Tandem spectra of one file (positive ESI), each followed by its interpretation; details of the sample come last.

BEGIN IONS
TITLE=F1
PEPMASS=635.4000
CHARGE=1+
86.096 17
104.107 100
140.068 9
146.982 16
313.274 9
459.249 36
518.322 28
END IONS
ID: Small ions: 104.107 C5H14NO+, 86.096 C5H12N+. Formula: undetermined. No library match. RT 6.2 min.

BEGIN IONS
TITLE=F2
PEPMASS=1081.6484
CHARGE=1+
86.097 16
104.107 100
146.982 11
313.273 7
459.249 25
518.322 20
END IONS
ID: Small ions: 104.107 C5H14NO+, 86.097 C5H12N+. Formula: undetermined. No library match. RT 6.2 min.

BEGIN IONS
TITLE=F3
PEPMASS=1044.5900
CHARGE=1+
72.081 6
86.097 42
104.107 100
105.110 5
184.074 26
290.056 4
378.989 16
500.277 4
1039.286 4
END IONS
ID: Small ions: 104.107 C5H14NO+, 86.097 C5H12N+, 72.081 C4H10N+. Formula: undetermined. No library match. RT 6.2 min.

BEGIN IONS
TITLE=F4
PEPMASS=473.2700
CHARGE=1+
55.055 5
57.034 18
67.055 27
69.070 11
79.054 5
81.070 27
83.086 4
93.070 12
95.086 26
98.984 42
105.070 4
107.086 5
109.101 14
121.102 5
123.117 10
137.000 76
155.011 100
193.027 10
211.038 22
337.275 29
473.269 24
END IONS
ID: Small ions: 123.117 C9H15+, 109.101 C8H13+, 107.086 C8H11+, 95.086 C7H11+, 93.070 C7H9+, 81.070 C6H9+, 69.070 C5H9+, 67.055 C5H7+, 57.034 C3H5O+, 55.055 C4H7+. Formula: undetermined. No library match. RT 6.2 min.

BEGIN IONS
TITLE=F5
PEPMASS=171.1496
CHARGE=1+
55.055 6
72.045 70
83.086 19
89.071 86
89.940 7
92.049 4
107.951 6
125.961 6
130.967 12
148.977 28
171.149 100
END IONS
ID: C9H19N2O+; most likely C9H18N2O as [M+H]+. No structure assigned. Estimated probability 0.88. RT 6.3 min.
Ranked candidates for C9H18N2O [M+H]+: 3-Cyclohexyl-1,1-dimethylurea, CN(C)C(=O)NC1CCCCC1: 28% | something else: 72%
Peak assignments: 171.149: C9H19N2O+ precursor | 92.049: C6H6N+ | 89.071: C3H9N2O+ | 83.086: C6H11+ | 72.045: C3H6NO+ | 55.055: C4H7+

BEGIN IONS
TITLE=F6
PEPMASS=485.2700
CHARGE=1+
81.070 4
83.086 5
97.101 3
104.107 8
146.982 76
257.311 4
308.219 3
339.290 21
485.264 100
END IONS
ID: Small ions: 104.107 C5H14NO+, 83.086 C6H11+, 81.070 C6H9+. Formula: undetermined. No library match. RT 6.3 min.

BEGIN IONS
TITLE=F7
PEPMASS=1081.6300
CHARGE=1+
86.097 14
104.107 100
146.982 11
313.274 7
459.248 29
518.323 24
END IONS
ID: A weak lead: LPE 22:4, C27H48NO7P, [2M+Na]+. Another ion of the same compound would help confirm this. Estimated probability 0.59. RT 6.2 min.
Peak assignments: 146.982: C2H5NaO4P+ | 104.107: C5H14NO+ | 86.097: C5H12N+

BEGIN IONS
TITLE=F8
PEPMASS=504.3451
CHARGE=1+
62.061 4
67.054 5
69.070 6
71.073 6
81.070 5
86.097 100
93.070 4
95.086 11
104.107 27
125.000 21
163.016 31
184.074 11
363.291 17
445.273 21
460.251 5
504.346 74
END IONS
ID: Best ion formula, uncertain: C26H51NO6P+. Estimated probability 0.84. RT 6.3 min.
Peak assignments: 504.346: C26H51NO6P+ precursor | 445.273: C23H42O6P+ | 363.291: C23H39O3+ | 184.074: C5H15NO4P+ | 163.016: C5H8O4P+ | 125.000: C2H6O4P+ | 104.107: C5H14NO+ | 95.086: C7H11+ | 93.070: C7H9+ | 86.097: C5H12N+ | 81.070: C6H9+ | 69.070: C5H9+ | 67.054: C5H7+ | 62.061: C2H8NO+

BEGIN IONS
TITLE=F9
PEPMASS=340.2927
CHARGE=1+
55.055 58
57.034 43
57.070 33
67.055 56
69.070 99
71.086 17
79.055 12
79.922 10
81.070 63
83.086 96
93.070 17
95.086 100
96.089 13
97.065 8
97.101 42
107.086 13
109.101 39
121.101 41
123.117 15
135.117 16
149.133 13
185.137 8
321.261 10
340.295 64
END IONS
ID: Small ions: 135.117 C10H15+, 123.117 C9H15+, 121.101 C9H13+, 109.101 C8H13+, 107.086 C8H11+, 97.101 C7H13+, 97.065 C6H9O+, 95.086 C7H11+, 93.070 C7H9+, 83.086 C6H11+, 81.070 C6H9+, 79.055 C6H7+, 71.086 C5H11+, 69.070 C5H9+, 67.055 C5H7+, 57.070 C4H9+, 57.034 C3H5O+, 55.055 C4H7+. Formula: undetermined. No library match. RT 6.2 min.

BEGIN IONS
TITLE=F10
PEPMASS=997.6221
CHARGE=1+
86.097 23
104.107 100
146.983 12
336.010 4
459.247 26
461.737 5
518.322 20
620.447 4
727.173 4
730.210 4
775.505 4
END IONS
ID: Small ions: 104.107 C5H14NO+, 86.097 C5H12N+. Formula: undetermined. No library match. RT 6.3 min.

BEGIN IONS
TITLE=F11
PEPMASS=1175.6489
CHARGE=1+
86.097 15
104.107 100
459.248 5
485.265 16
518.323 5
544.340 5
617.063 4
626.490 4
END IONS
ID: Small ions: 104.107 C5H14NO+, 86.097 C5H12N+. Formula: undetermined. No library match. RT 6.3 min.

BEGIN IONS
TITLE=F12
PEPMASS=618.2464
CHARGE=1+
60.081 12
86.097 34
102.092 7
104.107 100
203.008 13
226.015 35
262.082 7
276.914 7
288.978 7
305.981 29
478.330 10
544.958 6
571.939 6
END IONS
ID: Small ions: 104.107 C5H14NO+, 102.092 C5H12NO+, 86.097 C5H12N+, 60.081 C3H10N+. Formula: undetermined. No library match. RT 6.2 min.

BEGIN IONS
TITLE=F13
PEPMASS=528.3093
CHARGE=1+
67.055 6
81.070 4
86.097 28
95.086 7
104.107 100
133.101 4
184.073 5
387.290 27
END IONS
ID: Composition C27H47NO7P+; not identified further. This scan alone may not settle the call. Estimated probability 0.97. RT 6.2 min.
Peak assignments: 387.290: C25H39O3+ | 184.073: C5H15NO4P+ | 133.101: C10H13+ | 104.107: C5H14NO+ | 95.086: C7H11+ | 86.097: C5H12N+ | 81.070: C6H9+ | 67.055: C5H7+

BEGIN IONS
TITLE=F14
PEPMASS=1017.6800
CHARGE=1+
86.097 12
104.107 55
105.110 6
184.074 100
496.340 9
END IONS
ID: Small ions: 104.107 C5H14NO+, 86.097 C5H12N+. Formula: undetermined. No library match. RT 6.2 min.

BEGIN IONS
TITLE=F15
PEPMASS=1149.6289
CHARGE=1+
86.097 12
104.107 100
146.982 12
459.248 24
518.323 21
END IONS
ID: Small ions: 104.107 C5H14NO+, 86.097 C5H12N+. Formula: undetermined. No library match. RT 6.2 min.

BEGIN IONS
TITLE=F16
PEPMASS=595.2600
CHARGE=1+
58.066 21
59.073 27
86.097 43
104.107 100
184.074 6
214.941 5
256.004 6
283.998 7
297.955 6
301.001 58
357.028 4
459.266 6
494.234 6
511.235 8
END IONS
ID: Small ions: 104.107 C5H14NO+, 86.097 C5H12N+, 58.066 C3H8N+. Formula: undetermined. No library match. RT 6.2 min.

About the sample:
Organism: Mus musculus
Mass spectrometer: Q Exactive
Preparation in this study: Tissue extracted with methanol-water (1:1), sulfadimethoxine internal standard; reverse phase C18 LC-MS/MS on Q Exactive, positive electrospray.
Run details: extract: methanol-water (1:1); method: reverse phase C18, positive ESI, Q Exactive; material: ileum
Title: ABX 3D Mouse Plates 1-16
Repository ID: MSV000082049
